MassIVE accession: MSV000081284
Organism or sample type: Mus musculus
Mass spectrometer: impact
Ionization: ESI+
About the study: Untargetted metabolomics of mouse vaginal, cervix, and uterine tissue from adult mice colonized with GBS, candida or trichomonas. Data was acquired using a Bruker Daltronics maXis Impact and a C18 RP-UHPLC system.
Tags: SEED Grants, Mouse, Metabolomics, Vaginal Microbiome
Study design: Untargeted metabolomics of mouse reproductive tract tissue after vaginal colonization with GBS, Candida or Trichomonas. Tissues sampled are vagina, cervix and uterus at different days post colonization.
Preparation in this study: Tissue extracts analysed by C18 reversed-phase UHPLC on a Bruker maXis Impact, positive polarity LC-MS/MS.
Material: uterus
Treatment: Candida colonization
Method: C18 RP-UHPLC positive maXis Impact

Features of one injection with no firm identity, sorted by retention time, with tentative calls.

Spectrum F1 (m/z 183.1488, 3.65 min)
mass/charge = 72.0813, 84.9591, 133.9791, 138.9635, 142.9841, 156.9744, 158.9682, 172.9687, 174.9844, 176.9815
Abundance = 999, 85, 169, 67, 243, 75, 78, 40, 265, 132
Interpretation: Ion formula probably C10H19N2O+. Estimated probability 0.80.
Peak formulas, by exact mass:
- m/z 72.0813 C4H10N+ (C6H9NO lost)

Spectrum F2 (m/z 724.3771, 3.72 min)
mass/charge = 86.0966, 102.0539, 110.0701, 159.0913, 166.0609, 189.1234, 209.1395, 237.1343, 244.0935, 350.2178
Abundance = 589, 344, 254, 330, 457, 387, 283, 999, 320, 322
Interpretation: Low-mass fragments fit 159.0913 C10H11N2+, 110.0701 C5H8N3+, 102.0539 C4H8NO2+, 86.0966 C5H12N+. Formula: undetermined. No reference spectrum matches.

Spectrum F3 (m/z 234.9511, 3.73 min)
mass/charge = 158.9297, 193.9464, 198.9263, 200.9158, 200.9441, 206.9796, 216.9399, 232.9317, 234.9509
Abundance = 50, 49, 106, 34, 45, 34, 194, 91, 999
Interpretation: Reads as inorganic or metal-containing ion. Estimated probability 0.80.

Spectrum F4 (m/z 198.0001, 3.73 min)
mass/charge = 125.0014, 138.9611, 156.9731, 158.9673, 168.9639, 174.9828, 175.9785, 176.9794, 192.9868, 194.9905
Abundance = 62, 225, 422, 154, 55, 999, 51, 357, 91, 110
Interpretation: Reads as inorganic or metal-containing ion. Estimated probability 0.80.

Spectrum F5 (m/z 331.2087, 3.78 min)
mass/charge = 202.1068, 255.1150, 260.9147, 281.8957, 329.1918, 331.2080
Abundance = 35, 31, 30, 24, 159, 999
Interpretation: Candidate ion formulas, none certain: C21H31OS+ (37% of fragment height). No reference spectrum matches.

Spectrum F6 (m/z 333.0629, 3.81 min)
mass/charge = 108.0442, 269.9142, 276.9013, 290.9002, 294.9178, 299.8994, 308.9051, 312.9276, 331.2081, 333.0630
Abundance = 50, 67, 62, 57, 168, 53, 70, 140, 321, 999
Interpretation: Composition C12H14N4NaO4S+; not identified further. A better scan would help confirm this.

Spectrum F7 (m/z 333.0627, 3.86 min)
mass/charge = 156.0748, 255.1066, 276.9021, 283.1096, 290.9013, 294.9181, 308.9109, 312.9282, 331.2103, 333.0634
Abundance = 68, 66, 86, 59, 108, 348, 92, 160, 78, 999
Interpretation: Composition C12H14N4NaO4S+; not identified further. This ion alone may not settle the call.

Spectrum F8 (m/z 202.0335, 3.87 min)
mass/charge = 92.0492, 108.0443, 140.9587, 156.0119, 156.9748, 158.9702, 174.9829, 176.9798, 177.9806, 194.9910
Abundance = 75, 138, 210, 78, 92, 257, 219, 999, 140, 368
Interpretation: Reads as inorganic or metal-containing ion. Estimated probability 0.80.

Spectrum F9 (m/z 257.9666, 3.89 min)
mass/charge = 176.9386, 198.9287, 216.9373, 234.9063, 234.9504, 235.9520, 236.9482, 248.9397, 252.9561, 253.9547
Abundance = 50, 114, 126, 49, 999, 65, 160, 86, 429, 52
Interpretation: Reads as inorganic or metal-containing ion. Estimated probability 0.80.

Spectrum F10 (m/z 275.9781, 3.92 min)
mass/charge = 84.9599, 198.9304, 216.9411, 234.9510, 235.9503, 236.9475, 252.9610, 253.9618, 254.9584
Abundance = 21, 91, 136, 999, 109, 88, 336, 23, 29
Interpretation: Reads as inorganic or metal-containing ion. Estimated probability 0.80.

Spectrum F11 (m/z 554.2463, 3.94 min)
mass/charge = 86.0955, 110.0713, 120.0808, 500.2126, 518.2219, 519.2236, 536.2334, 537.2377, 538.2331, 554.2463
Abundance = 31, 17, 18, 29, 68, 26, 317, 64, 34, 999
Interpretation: Neutral losses: H2O to 536.2334, 2 H2O to 518.2219. Low-mass fragments fit 120.0808 C8H10N+, 86.0955 C5H12N+. Formula: undetermined. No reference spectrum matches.

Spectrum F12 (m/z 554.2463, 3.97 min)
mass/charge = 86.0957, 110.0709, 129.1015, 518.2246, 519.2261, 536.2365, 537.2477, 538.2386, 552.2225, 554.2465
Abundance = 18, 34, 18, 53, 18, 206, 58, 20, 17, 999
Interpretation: Neutral losses: H2O to 536.2365, 2 H2O to 518.2246. Low-mass fragments fit 86.0957 C5H12N+. Formula: undetermined. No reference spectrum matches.

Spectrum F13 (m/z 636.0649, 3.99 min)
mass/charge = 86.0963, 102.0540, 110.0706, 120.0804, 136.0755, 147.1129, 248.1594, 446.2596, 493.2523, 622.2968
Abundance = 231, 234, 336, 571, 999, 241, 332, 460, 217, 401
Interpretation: Low-mass fragments fit 136.0755 C8H10NO+, 120.0804 C8H10N+, 110.0706 C5H8N3+, 102.0540 C4H8NO2+, 86.0963 C5H12N+. Formula: undetermined. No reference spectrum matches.

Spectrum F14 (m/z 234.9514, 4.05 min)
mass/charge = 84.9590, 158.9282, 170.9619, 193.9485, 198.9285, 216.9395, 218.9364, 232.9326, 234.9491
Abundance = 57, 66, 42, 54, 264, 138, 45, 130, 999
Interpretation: Reads as inorganic or metal-containing ion. A better scan would help confirm this. Estimated probability 0.78.

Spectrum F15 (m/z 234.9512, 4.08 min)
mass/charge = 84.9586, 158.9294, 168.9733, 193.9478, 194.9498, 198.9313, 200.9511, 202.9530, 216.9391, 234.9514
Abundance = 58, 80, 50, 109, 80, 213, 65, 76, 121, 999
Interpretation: Reads as inorganic or metal-containing ion. Estimated probability 0.80.

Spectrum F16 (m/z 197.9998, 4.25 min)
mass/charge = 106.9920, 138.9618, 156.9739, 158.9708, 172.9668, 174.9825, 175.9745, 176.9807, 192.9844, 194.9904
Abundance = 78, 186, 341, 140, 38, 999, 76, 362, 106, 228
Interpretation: Reads as inorganic or metal-containing ion. Estimated probability 0.80.

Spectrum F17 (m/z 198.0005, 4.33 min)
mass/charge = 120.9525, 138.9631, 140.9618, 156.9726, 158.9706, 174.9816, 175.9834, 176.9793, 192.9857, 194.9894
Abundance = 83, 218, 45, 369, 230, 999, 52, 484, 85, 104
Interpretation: Reads as inorganic or metal-containing ion. Estimated probability 0.80.

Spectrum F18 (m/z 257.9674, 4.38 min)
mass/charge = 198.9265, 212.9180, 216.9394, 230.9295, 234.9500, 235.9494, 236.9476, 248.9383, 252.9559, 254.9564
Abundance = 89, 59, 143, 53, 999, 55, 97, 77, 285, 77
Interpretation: Reads as inorganic or metal-containing ion. Estimated probability 0.80.

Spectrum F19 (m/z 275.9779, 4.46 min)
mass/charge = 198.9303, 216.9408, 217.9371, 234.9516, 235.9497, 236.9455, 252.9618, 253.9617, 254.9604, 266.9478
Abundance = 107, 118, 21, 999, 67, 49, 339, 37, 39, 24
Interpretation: Reads as inorganic or metal-containing ion. Estimated probability 0.80.

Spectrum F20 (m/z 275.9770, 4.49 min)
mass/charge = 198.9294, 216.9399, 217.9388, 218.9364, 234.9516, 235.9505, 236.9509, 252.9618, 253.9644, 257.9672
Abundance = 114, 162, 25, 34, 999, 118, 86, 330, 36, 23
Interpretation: Reads as inorganic or metal-containing ion. Estimated probability 0.80.

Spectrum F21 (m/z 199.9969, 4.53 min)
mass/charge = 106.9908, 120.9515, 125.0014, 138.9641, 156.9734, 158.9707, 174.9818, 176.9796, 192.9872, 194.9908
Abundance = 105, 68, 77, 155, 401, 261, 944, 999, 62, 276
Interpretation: Reads as inorganic or metal-containing ion. Estimated probability 0.80.

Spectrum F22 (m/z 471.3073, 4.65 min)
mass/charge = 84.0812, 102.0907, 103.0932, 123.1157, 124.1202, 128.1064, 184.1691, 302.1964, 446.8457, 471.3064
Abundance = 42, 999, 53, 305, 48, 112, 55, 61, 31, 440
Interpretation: C24H43N2O7+; most likely C24H42N2O7 as [M+H]+. No structure assigned. Estimated probability 0.79.
Peak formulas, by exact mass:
- m/z 84.0812 C5H10N+
- m/z 102.0907 C5H12NO+
- m/z 123.1157 C9H15+
- m/z 128.1064 C7H14NO+
- m/z 184.1691 C11H22NO+
- m/z 302.1964 C15H28NO5+ (C9H15NO2 lost)
- m/z 471.3064 C24H43N2O7+ (precursor)

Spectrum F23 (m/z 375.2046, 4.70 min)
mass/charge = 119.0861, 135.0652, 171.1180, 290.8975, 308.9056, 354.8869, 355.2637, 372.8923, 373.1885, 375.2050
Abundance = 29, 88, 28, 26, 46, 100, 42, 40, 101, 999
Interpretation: Ion formula probably C24H27N2O2+. A better scan would help confirm this.

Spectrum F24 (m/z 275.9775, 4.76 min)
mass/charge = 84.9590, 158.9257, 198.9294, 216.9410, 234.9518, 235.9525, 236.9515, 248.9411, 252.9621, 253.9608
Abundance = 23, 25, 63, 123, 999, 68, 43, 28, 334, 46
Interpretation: Reads as inorganic or metal-containing ion. Estimated probability 0.80.

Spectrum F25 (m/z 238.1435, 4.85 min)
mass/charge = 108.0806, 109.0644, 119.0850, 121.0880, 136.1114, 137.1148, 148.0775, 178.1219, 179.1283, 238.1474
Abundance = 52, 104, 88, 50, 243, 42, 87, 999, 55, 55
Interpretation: C13H20NO3+; most likely C13H19NO3 as [M+H]+. No structure assigned. Estimated probability 0.88.
Peak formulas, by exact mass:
- m/z 108.0806 C7H10N+ (C6H10O3 lost)
- m/z 109.0644 C7H9O+ (C6H11NO2 lost)
- m/z 119.0850 C9H11+ (C4H9NO3 lost)
- m/z 136.1114 C9H14N+ (C4H6O3 lost)
- m/z 178.1219 C11H16NO+ (C2H4O2 lost)

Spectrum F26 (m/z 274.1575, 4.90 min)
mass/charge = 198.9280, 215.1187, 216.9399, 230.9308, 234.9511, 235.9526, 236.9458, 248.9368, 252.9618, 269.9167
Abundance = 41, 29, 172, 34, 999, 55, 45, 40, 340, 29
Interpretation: Reads as inorganic or metal-containing ion. Estimated probability 0.80.

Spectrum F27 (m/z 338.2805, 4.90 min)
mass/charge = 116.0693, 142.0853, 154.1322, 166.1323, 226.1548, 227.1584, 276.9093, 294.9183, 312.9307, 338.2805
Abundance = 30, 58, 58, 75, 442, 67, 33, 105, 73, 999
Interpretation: Low-mass fragments fit 116.0693 C5H10NO2+. Candidate ion formulas, none certain: C19H36N3O2+ (29% of fragment height). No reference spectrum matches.

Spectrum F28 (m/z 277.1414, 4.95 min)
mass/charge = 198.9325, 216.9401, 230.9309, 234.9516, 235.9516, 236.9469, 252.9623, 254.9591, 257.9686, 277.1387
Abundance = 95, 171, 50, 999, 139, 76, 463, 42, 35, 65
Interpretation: Reads as inorganic or metal-containing ion. Estimated probability 0.80.

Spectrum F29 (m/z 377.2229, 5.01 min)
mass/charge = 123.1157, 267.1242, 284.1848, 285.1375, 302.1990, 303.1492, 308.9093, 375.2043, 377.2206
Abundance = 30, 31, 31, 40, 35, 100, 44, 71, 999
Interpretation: Ion formula probably C24H29N2O2+. A better scan would help confirm this. Estimated probability 0.81.
Candidates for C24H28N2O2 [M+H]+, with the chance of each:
- O=C(O)c1cccc(N=Cc2ccc(N3CCC4(CCCCC4)CC3)cc2)c1: 16%
- none of these: 84%
Peak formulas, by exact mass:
- m/z 123.1157 C9H15+
- m/z 267.1242 C17H17NO2+•
- m/z 302.1990 C18H26N2O2+•
- m/z 303.1492 C20H19N2O+ (C4H10O lost)
- m/z 377.2206 C24H29N2O2+ (precursor)

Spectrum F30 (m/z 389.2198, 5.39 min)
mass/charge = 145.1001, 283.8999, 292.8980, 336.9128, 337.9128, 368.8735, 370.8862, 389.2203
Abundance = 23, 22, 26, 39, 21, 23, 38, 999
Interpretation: Ion formula probably C23H30N2NaO2+. A better scan would help confirm this.

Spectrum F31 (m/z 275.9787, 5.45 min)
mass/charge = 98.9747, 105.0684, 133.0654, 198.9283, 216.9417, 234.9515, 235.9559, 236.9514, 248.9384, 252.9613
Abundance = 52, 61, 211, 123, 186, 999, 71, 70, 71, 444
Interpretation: Reads as inorganic or metal-containing ion. Estimated probability 0.80.

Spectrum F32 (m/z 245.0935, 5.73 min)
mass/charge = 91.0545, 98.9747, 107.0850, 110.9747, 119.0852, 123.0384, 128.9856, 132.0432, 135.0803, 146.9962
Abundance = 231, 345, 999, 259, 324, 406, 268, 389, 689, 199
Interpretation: Low-mass fragments fit 135.0803 C9H11O+, 119.0852 C9H11+, 107.0850 C8H11+, 91.0545 C7H7+. Formula: undetermined. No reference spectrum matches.

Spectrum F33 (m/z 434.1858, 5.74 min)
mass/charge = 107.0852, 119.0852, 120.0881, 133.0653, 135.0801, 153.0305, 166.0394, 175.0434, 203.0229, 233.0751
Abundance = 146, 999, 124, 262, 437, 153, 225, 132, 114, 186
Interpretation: Low-mass fragments fit 119.0852 C9H11+, 107.0852 C8H11+. Formula: undetermined. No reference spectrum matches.

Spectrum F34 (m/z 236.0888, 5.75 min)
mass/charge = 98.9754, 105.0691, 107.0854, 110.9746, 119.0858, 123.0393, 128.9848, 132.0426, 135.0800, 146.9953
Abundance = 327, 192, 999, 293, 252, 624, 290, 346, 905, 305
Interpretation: Low-mass fragments fit 107.0854 C8H11+, 105.0691 C8H9+. Formula: undetermined. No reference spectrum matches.
